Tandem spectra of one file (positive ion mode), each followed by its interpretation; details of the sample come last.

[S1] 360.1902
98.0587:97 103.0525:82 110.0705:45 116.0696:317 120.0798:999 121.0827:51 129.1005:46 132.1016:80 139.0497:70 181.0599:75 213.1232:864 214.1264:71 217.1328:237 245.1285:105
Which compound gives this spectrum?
[M+H]+ of C19H25N3O4; probably Phe-Pro-Pro, NC(Cc1ccccc1)C(=O)N1CCCC1C(=O)N1CCCC1C(=O)O or a near isomer. Retention time: 3.7 min.
Ranked candidates for C19H25N3O4 [M+H]+: Phe-Pro-Pro, NC(Cc1ccccc1)C(=O)N1CCCC1C(=O)N1CCCC1C(=O)O, p=0.74 | none of these, p=0.26
Peak formulas, by exact mass: 98.0587 C5H8NO+ | 103.0525 C8H7+ | 110.0705 C5H8N3+ | 116.0696 C5H10NO2+ | 129.1005 C6H13N2O+ | 132.1016 C6H14NO2+ | 139.0497 C6H7N2O2+ | 181.0599 C8H9N2O3+ | 213.1232 C10H17N2O3+ | 217.1328 C13H17N2O+ | 245.1285 C14H17N2O2+

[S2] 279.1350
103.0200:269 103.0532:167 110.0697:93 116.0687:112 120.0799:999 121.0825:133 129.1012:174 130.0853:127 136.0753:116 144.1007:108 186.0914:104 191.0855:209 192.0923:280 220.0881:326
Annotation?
By mass alone: 116.0687 C5H10NO2+. Tentative formulas, best first: C11H23N2O4S+, score 0.45. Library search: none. Retention time: 3.7 min.

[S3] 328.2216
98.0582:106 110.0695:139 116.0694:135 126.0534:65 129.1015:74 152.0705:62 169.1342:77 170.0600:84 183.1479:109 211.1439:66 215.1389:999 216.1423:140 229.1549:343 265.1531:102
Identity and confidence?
[M+H]+ of C16H29N3O4; a weak lead is CCC(C)C(NC(=O)C1CCCN1C(=O)C(N)C(C)C)C(=O)O or something close to it. Retention time: 3.8 min.
Ranked candidates for C16H29N3O4 [M+H]+: Ile-Pro-Val, CCC(C)C(N)C(=O)N1CCCC1C(=O)NC(C(=O)O)C(C)C, p=0.28 | Leu-Pro-Val, CC(C)CC(N)C(=O)N1CCCC1C(=O)NC(C(=O)O)C(C)C, p=0.14 | Diprotin B, CC(C)CC(NC(=O)C1CCCN1C(=O)C(N)C(C)C)C(=O)O, p=0.08 | CCC(C)C(NC(=O)C1CCCN1C(=O)C(N)C(C)C)C(=O)O, p=0.06 | none of these, p=0.44
Peak formulas, by exact mass: 98.0582 C5H8NO+ | 110.0695 C5H8N3+ | 116.0694 C5H10NO2+ | 126.0534 C6H8NO2+ | 129.1015 C6H13N2O+ | 152.0705 C8H10NO2+ | 169.1342 C9H17N2O+ | 170.0600 C11H8NO+ | 183.1479 C10H19N2O+ | 211.1439 C11H19N2O2+ | 215.1389 C10H19N2O3+ | 229.1549 C11H21N2O3+ | 265.1531 C14H21N2O3+

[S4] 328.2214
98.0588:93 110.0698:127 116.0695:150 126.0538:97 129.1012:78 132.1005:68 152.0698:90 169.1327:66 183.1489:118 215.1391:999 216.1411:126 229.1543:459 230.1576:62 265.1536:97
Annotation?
[M+H]+ of C16H29N3O4; a weak lead is CCC(C)C(NC(=O)C1CCCN1C(=O)C(N)C(C)C)C(=O)O or something close to it. Retention time: 3.8 min.
Ranked candidates for C16H29N3O4 [M+H]+: Ile-Pro-Val, CCC(C)C(N)C(=O)N1CCCC1C(=O)NC(C(=O)O)C(C)C, p=0.28 | Leu-Pro-Val, CC(C)CC(N)C(=O)N1CCCC1C(=O)NC(C(=O)O)C(C)C, p=0.14 | Diprotin B, CC(C)CC(NC(=O)C1CCCN1C(=O)C(N)C(C)C)C(=O)O, p=0.08 | CCC(C)C(NC(=O)C1CCCN1C(=O)C(N)C(C)C)C(=O)O, p=0.06 | none of these, p=0.44
Peak formulas, by exact mass: 98.0588 C5H8NO+ | 110.0698 C5H8N3+ | 116.0695 C5H10NO2+ | 126.0538 C6H8NO2+ | 129.1012 C6H13N2O+ | 132.1005 C6H14NO2+ | 152.0698 C8H10NO2+ | 169.1327 C9H17N2O+ | 183.1489 C10H19N2O+ | 215.1391 C10H19N2O3+ | 229.1543 C11H21N2O3+ | 265.1536 C14H21N2O3+

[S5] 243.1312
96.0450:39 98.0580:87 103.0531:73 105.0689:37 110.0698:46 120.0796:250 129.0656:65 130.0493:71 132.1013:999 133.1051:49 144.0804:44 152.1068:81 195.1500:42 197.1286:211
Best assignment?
Ion C11H19N2O4+, likely [M+H]+ of C11H18N2O4; structure open. Retention time: 3.9 min.
Ranked candidates for C11H18N2O4 [M+H]+: Pyroglutamylleucine, CC(C)CC(NC(=O)C1CCC(=O)N1)C(=O)O, p=0.11 | CC(C)CC1NC(=O)C(CCC(=O)O)NC1=O, p=0.05 | none of these, p=0.84
Peak formulas, by exact mass: 98.0580 C5H8NO+ | 103.0531 C8H7+ | 129.0656 C5H9N2O2+ | 130.0493 C5H8NO3+ | 132.1013 C6H14NO2+ | 144.0804 C10H10N+ | 152.1068 C9H14NO+ | 197.1286 C10H17N2O2+

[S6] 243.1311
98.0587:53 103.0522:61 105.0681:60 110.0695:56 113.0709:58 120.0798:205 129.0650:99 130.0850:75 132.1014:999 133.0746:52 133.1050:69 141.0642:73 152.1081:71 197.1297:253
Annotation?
Ion C11H19N2O4+, likely [M+H]+ of C11H18N2O4; structure open. Retention time: 3.9 min.
Ranked candidates for C11H18N2O4 [M+H]+: Pyroglutamylleucine, CC(C)CC(NC(=O)C1CCC(=O)N1)C(=O)O, p=0.11 | CC(C)CC1NC(=O)C(CCC(=O)O)NC1=O, p=0.05 | none of these, p=0.84
Peak formulas, by exact mass: 98.0587 C5H8NO+ | 103.0522 C8H7+ | 105.0681 C8H9+ | 113.0709 C5H9N2O+ | 129.0650 C5H9N2O2+ | 130.0850 C6H12NO2+ | 132.1014 C6H14NO2+ | 133.0746 C8H9N2+ | 141.0642 C6H9N2O2+

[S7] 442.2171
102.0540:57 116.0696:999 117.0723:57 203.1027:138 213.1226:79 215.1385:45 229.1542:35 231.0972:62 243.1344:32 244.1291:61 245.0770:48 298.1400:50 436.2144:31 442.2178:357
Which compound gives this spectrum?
By mass alone: 116.0696 C5H10NO2+, 102.0540 C4H8NO2+. No confident formula. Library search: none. Retention time: 4.0 min.

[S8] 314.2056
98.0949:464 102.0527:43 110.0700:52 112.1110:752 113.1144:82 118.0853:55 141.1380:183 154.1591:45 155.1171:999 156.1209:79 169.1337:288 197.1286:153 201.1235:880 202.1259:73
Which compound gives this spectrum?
Ion C15H28N3O4+, likely [M+H]+ of C15H27N3O4; structure open. Class: Carboxylic acids and derivatives. Retention time: 4.0 min.
Peak formulas, by exact mass: 98.0949 C6H12N+ | 102.0527 C4H8NO2+ | 110.0700 C5H8N3+ | 112.1110 C7H14N+ | 118.0853 C5H12NO2+ | 141.1380 C8H17N2+ | 154.1591 C10H20N+ | 155.1171 C8H15N2O+ | 169.1337 C9H17N2O+ | 197.1286 C10H17N2O2+ | 201.1235 C9H17N2O3+

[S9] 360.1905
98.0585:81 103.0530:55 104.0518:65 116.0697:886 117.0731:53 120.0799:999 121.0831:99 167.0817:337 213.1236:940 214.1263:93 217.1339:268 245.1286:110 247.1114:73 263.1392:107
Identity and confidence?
[M+H]+ of C19H25N3O4; probably Phe-Pro-Pro, NC(Cc1ccccc1)C(=O)N1CCCC1C(=O)N1CCCC1C(=O)O or a near isomer. Retention time: 4.0 min.
Ranked candidates for C19H25N3O4 [M+H]+: Phe-Pro-Pro, NC(Cc1ccccc1)C(=O)N1CCCC1C(=O)N1CCCC1C(=O)O, p=0.74 | none of these, p=0.26
Peak formulas, by exact mass: 98.0585 C5H8NO+ | 103.0530 C8H7+ | 116.0697 C5H10NO2+ | 167.0817 C8H11N2O2+ | 213.1236 C10H17N2O3+ | 217.1339 C13H17N2O+ | 245.1286 C14H17N2O2+ | 247.1114 C18H15O+ | 263.1392 C14H19N2O3+

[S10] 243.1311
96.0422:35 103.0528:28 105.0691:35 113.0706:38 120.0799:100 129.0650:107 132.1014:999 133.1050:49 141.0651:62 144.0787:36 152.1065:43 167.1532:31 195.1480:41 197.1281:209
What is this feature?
Ion C11H19N2O4+, likely [M+H]+ of C11H18N2O4; structure open. Retention time: 4.0 min.
Ranked candidates for C11H18N2O4 [M+H]+: Pyroglutamylleucine, CC(C)CC(NC(=O)C1CCC(=O)N1)C(=O)O, p=0.11 | CC(C)CC1NC(=O)C(CCC(=O)O)NC1=O, p=0.05 | none of these, p=0.84
Peak formulas, by exact mass: 129.0650 C5H9N2O2+ | 132.1014 C6H14NO2+ | 141.0651 C6H9N2O2+ | 152.1065 C9H14NO+ | 197.1281 C10H17N2O2+

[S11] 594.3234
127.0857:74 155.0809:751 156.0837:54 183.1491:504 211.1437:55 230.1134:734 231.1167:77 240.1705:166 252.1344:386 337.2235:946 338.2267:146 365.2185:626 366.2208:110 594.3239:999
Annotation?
[M+H]+ of C27H43N7O8; a weak lead is CCC(C)C(NC(=O)C1CCCN1C(=O)CNC(=O)C1CCCN1)C(=O)N1CCCC1C(=O)NC(CC(N)=O)C(=O)O or something close to it. Retention time: 4.1 min.
Ranked candidates for C27H43N7O8 [M+H]+: CCC(C)C(NC(=O)C1CCCN1C(=O)CNC(=O)C1CCCN1)C(=O)N1CCCC1C(=O)NC(CC(N)=O)C(=O)O, p=0.69 | CC(C)CC(NC(=O)C1CCCN1C(=O)CNC(=O)C1CCCN1)C(=O)N1CCCC1C(=O)NC(CC(N)=O)C(=O)O (in silico), p=0.04 | none of these, p=0.27
Peak formulas, by exact mass: 127.0857 C6H11N2O+ | 155.0809 C7H11N2O2+ | 183.1491 C10H19N2O+ | 211.1437 C11H19N2O2+ | 594.3239 C27H44N7O8+ precursor

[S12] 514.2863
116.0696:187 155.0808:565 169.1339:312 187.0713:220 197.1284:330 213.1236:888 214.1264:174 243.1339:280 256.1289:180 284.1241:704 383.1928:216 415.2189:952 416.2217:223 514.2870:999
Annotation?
Ion C23H40N5O8+, likely [M+H]+ of C23H39N5O8; structure open. Retention time: 4.1 min.
Peak formulas, by exact mass: 116.0696 C5H10NO2+ | 155.0808 C7H11N2O2+ | 169.1339 C9H17N2O+ | 187.0713 C7H11N2O4+ | 197.1284 C10H17N2O2+ | 284.1241 C12H18N3O5+ | 514.2870 C23H40N5O8+ precursor

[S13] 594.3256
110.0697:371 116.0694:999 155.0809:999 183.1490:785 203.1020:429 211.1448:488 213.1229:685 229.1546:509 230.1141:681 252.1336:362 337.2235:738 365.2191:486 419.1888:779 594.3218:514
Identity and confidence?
[M+H]+ of C27H43N7O8; a weak lead is CCC(C)C(NC(=O)C1CCCN1C(=O)CNC(=O)C1CCCN1)C(=O)N1CCCC1C(=O)NC(CC(N)=O)C(=O)O or something close to it. A better scan would help confirm this. Retention time: 4.2 min.
Ranked candidates for C27H43N7O8 [M+H]+: CCC(C)C(NC(=O)C1CCCN1C(=O)CNC(=O)C1CCCN1)C(=O)N1CCCC1C(=O)NC(CC(N)=O)C(=O)O, p=0.59 | CC(C)CC(NC(=O)C1CCCN1C(=O)CNC(=O)C1CCCN1)C(=O)N1CCCC1C(=O)NC(CC(N)=O)C(=O)O (in silico), p=0.03 | none of these, p=0.38
Peak formulas, by exact mass: 110.0697 C5H8N3+ | 116.0694 C5H10NO2+ | 155.0809 C7H11N2O2+ | 183.1490 C10H19N2O+ | 213.1229 C10H17N2O3+ | 229.1546 C11H21N2O3+ | 252.1336 C12H18N3O3+ | 594.3218 C27H44N7O8+ precursor

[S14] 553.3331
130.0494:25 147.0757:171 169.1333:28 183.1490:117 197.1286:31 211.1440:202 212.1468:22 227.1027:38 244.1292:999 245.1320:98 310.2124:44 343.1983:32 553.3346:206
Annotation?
[M+H]+ of C26H44N6O7; a weak lead is CC(C)CC(N)C(=O)N1CCCC1C(=O)NC(C(=O)N1CCCC1C(=O)NC(CCC(N)=O)C(=O)O)C(C)C or something close to it. Retention time: 4.2 min.
Ranked candidates for C26H44N6O7 [M+H]+: CC(C)CC(N)C(=O)N1CCCC1C(=O)NC(C(=O)N1CCCC1C(=O)NC(CCC(N)=O)C(=O)O)C(C)C, p=0.54 | CCC(C)C(N)C(=O)N1CCCC1C(=O)NC(C(=O)N1CCCC1C(=O)NC(CCC(N)=O)C(=O)O)C(C)C (in silico), p=0.07 | none of these, p=0.39
Peak formulas, by exact mass: 147.0757 C5H11N2O3+ | 183.1490 C10H19N2O+ | 211.1440 C11H19N2O2+ | 553.3346 C26H45N6O7+ precursor

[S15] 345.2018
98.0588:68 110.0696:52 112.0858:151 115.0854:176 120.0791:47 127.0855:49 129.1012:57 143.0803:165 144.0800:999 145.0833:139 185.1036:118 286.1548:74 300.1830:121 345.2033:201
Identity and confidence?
Losses from the precursor: CH3NO to 300.1830. By mass alone: 115.0854 C5H11N2O+. No confident formula. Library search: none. Retention time: 4.2 min.

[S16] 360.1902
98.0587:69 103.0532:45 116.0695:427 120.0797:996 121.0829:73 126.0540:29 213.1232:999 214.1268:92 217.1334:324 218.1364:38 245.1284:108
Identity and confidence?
[M+H]+ of C19H25N3O4; probably Phe-Pro-Pro, NC(Cc1ccccc1)C(=O)N1CCCC1C(=O)N1CCCC1C(=O)O or a near isomer. Retention time: 4.3 min.
Ranked candidates for C19H25N3O4 [M+H]+: Phe-Pro-Pro, NC(Cc1ccccc1)C(=O)N1CCCC1C(=O)N1CCCC1C(=O)O, p=0.76 | none of these, p=0.24
Peak formulas, by exact mass: 98.0587 C5H8NO+ | 103.0532 C8H7+ | 116.0695 C5H10NO2+ | 213.1232 C10H17N2O3+ | 217.1334 C13H17N2O+ | 245.1284 C14H17N2O2+

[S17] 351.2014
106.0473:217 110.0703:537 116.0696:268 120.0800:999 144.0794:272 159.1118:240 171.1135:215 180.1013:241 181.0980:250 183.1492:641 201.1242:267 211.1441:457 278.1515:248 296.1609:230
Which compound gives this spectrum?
By mass alone: 116.0696 C5H10NO2+. No confident formula. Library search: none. Retention time: 4.3 min.

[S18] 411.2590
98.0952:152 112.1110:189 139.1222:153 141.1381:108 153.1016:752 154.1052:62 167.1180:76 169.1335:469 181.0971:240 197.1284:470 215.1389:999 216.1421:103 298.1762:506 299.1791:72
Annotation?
Ion C20H35N4O5+, likely [M+H]+ of C20H34N4O5; structure open. Retention time: 4.4 min.
Peak formulas, by exact mass: 98.0952 C6H12N+ | 112.1110 C7H14N+ | 139.1222 C8H15N2+ | 141.1381 C8H17N2+ | 153.1016 C8H13N2O+ | 167.1180 C9H15N2O+ | 169.1335 C9H17N2O+ | 181.0971 C9H13N2O2+ | 197.1284 C10H17N2O2+ | 215.1389 C10H19N2O3+

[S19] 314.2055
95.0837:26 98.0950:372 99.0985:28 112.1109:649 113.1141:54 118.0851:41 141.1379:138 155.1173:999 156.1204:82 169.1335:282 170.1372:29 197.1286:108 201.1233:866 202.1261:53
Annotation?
Ion C15H28N3O4+, likely [M+H]+ of C15H27N3O4; structure open. Retention time: 4.4 min.
Peak formulas, by exact mass: 98.0950 C6H12N+ | 112.1109 C7H14N+ | 118.0851 C5H12NO2+ | 141.1379 C8H17N2+ | 155.1173 C8H15N2O+ | 169.1335 C9H17N2O+ | 197.1286 C10H17N2O2+ | 201.1233 C9H17N2O3+

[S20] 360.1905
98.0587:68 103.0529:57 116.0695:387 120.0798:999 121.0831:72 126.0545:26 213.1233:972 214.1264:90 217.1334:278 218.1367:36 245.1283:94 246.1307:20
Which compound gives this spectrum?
[M+H]+ of C19H25N3O4; probably Phe-Pro-Pro, NC(Cc1ccccc1)C(=O)N1CCCC1C(=O)N1CCCC1C(=O)O or a near isomer. Retention time: 4.4 min.
Ranked candidates for C19H25N3O4 [M+H]+: Phe-Pro-Pro, NC(Cc1ccccc1)C(=O)N1CCCC1C(=O)N1CCCC1C(=O)O, p=0.76 | none of these, p=0.24
Peak formulas, by exact mass: 98.0587 C5H8NO+ | 103.0529 C8H7+ | 116.0695 C5H10NO2+ | 213.1233 C10H17N2O3+ | 217.1334 C13H17N2O+ | 245.1283 C14H17N2O2+

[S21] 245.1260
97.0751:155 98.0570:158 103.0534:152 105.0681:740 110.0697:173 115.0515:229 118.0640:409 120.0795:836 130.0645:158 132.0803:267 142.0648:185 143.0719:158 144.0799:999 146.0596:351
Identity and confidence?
Ion C14H17N2O2+, likely [M+H]+ of C14H16N2O2; structure open. Retention time: 4.4 min.
Peak formulas, by exact mass: 97.0751 C5H9N2+ | 103.0534 C8H7+ | 105.0681 C8H9+ | 118.0640 C8H8N+ | 130.0645 C9H8N+ | 132.0803 C9H10N+ | 142.0648 C10H8N+ | 144.0799 C10H10N+ | 146.0596 C9H8NO+

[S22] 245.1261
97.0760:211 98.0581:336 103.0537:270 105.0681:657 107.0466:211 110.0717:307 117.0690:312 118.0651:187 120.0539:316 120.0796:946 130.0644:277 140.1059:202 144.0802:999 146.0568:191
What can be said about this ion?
Best ion formula, uncertain: C14H17N2O2+. Retention time: 4.5 min.
Ranked candidates for C14H16N2O2 [M+H]+: cyclo(L-Phe-D-Pro), O=C1NC(Cc2ccccc2)C(=O)N2CCCC12, p=0.10 | CCOC(=O)C1Cc2c([nH]c3ccccc23)CN1, p=0.04 | none of these, p=0.86
Peak formulas, by exact mass: 97.0760 C5H9N2+ | 98.0581 C5H8NO+ | 103.0537 C8H7+ | 105.0681 C8H9+ | 107.0466 C7H7O+ | 117.0690 C9H9+ | 118.0651 C8H8N+ | 130.0644 C9H8N+ | 140.1059 C8H14NO+ | 144.0802 C10H10N+

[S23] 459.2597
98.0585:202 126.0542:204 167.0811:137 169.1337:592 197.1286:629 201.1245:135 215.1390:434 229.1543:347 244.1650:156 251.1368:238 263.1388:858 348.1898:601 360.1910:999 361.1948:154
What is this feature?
Best ion formula, uncertain: C24H35N4O5+. Retention time: 5.0 min.
Peak formulas, by exact mass: 98.0585 C5H8NO+ | 126.0542 C6H8NO2+ | 167.0811 C8H11N2O2+ | 169.1337 C9H17N2O+ | 197.1286 C10H17N2O2+ | 215.1390 C10H19N2O3+ | 229.1543 C11H21N2O3+ | 244.1650 C11H22N3O3+ | 251.1368 C13H19N2O3+ | 360.1910 C19H26N3O4+

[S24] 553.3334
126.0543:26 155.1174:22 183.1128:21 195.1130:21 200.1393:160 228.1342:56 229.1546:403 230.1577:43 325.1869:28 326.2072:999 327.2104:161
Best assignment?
[M+H]+ of C26H44N6O7; a weak lead is CCC(C)C(NC(=O)C(N)CC(N)=O)C(=O)N1CCCC1C(=O)N1CCCC1C(=O)NC(CC(C)C)C(=O)O or something close to it. A better scan would help confirm this. Retention time: 5.1 min.
Ranked candidates for C26H44N6O7 [M+H]+: CCC(C)C(NC(=O)C(N)CC(N)=O)C(=O)N1CCCC1C(=O)N1CCCC1C(=O)NC(CC(C)C)C(=O)O, p=0.30 | CCC(C)C(NC(=O)C1CCCN1C(=O)C1CCCN1C(=O)C(NC(=O)C(N)CC(N)=O)C(C)CC)C(=O)O (in silico), p=0.09 | none of these, p=0.61
Peak formulas, by exact mass: 200.1393 C9H18N3O2+ | 228.1342 C10H18N3O3+

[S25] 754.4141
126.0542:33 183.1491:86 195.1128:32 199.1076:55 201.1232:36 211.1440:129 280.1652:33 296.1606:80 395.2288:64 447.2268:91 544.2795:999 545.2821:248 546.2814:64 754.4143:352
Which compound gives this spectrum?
Ion C35H60N7O9S+, likely [M+H]+ of C35H59N7O9S; structure open. Retention time: 5.1 min.
Ranked candidates for C35H59N7O9S [M+H]+: CCC(C)C(NC(=O)C1CCCN1)C(=O)N1CCCC1C(=O)N1CCCC1C(=O)NC(C(=O)NC(C(=O)NC(CCSC)C(=O)O)C(C)C)C(C)O (in silico), p=0.11 | none of these, p=0.89
Peak formulas, by exact mass: 183.1491 C10H19N2O+ | 199.1076 C9H15N2O3+ | 211.1440 C11H19N2O2+ | 754.4143 C35H60N7O9S+ precursor

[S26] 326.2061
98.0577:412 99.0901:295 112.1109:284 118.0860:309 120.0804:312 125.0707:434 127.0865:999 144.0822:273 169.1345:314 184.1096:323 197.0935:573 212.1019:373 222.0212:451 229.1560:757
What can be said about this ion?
Ion C16H28N3O4+, likely [M+H]+ of C16H27N3O4; structure open. A better scan would help confirm this. Retention time: 5.1 min.
Peak formulas, by exact mass: 98.0577 C5H8NO+ | 99.0901 C5H11N2+ | 112.1109 C7H14N+ | 118.0860 C5H12NO2+ | 125.0707 C6H9N2O+ | 127.0865 C6H11N2O+ | 169.1345 C9H17N2O+ | 184.1096 C13H14N+ | 197.0935 C14H13O+ | 212.1019 C9H14N3O3+

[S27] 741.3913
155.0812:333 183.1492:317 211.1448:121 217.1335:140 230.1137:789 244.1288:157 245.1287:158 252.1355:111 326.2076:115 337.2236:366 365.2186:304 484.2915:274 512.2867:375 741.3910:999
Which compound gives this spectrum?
[M+H]+ of C36H52N8O9; a weak lead is CCC(C)C(NC(=O)C1CCCN1C(=O)CNC(=O)C1CCCN1C(=O)C(N)Cc1ccccc1)C(=O)N1CCCC1C(=O)NC(CC(N)=O)C(=O)O or something close to it. Retention time: 5.2 min.
Ranked candidates for C36H52N8O9 [M+H]+: CCC(C)C(NC(=O)C1CCCN1C(=O)CNC(=O)C1CCCN1C(=O)C(N)Cc1ccccc1)C(=O)N1CCCC1C(=O)NC(CC(N)=O)C(=O)O, p=0.64 | CC(C)CC(NC(=O)C1CCCN1C(=O)CNC(=O)C1CCCN1C(=O)C(N)Cc1ccccc1)C(=O)N1CCCC1C(=O)NC(CC(N)=O)C(=O)O (in silico), p=0.03 | none of these, p=0.33
Peak formulas, by exact mass: 155.0812 C7H11N2O2+ | 183.1492 C10H19N2O+ | 217.1335 C13H17N2O+ | 741.3910 C36H53N8O9+ precursor

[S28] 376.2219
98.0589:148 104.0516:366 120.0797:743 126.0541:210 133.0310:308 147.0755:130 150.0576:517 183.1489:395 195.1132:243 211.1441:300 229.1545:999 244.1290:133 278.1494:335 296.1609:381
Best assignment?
Best ion formula, uncertain: C20H30N3O4+. Retention time: 5.2 min.
Ranked candidates for C20H29N3O4 [M+H]+: Phe-Pro-Ile, CCC(C)C(NC(=O)C1CCCN1C(=O)C(N)Cc1ccccc1)C(=O)O, p=0.38 | CC(C)C(NC(=O)C1CCN(C(=O)C(N)Cc2ccccc2)CC1)C(=O)O, p=0.08 | none of these, p=0.54
Peak formulas, by exact mass: 98.0589 C5H8NO+ | 126.0541 C6H8NO2+ | 147.0755 C5H11N2O3+ | 183.1489 C10H19N2O+ | 195.1132 C10H15N2O2+ | 211.1441 C11H19N2O2+ | 229.1545 C11H21N2O3+

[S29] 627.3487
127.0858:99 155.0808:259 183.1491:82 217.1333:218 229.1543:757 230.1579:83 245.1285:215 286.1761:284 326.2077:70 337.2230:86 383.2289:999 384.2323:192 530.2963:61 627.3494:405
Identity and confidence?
[M+H]+ of C32H46N6O7; probably Isoleucine, L-prolyl-phenylalanyl-prolylglycyl-prolyl-, CCC(C)C(NC(=O)C1CCCN1C(=O)CNC(=O)C1CCCN1C(=O)C(Cc1ccccc1)NC(=O)C1CCCN1)C(=O)O or a near isomer. Retention time: 5.4 min.
Ranked candidates for C32H46N6O7 [M+H]+: Isoleucine, L-prolyl-phenylalanyl-prolylglycyl-prolyl-, CCC(C)C(NC(=O)C1CCCN1C(=O)CNC(=O)C1CCCN1C(=O)C(Cc1ccccc1)NC(=O)C1CCCN1)C(=O)O, p=0.71 | CC(C)CC(NC(=O)C1CCCN1C(=O)CNC(=O)C1CCCN1C(=O)C(Cc1ccccc1)NC(=O)C1CCCN1)C(=O)O (in silico), p=0.03 | none of these, p=0.26
Peak formulas, by exact mass: 127.0858 C6H11N2O+ | 155.0808 C7H11N2O2+ | 183.1491 C10H19N2O+ | 217.1333 C13H17N2O+ | 229.1543 C11H21N2O3+ | 530.2963 C27H40N5O6+ | 627.3494 C32H47N6O7+ precursor

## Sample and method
Organism: Photorhabdus or Xenorhabdus
Instrument: impact
Preparation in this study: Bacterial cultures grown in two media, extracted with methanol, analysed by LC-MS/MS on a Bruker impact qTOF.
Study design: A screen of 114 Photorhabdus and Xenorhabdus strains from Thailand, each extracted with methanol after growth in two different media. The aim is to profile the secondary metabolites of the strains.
Sample: method: Bruker impact qTOF LC-MS/MS; material: bacterial culture extract; extract: methanol
Project: PhotoXeno Thai screen
